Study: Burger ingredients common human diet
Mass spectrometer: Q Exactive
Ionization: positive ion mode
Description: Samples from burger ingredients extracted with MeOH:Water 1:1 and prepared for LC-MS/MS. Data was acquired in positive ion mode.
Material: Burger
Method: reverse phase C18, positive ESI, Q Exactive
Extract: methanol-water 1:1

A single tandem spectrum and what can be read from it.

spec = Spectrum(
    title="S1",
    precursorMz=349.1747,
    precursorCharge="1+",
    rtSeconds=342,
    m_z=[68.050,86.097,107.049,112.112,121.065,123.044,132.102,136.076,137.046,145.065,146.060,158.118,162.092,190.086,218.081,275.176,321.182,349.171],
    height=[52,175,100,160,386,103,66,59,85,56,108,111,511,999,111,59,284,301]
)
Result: Small ions: 158.118 C8H16NO2+, 123.044 C7H7O2+, 121.065 C8H9O+, 112.112 C7H14N+, 86.097 C5H12N+. Commonly read as 86.097 (leucine or isoleucine immonium), though other structures fit. Ranked ion formulas (unconfirmed): C18H25N2O5+ 0.16.
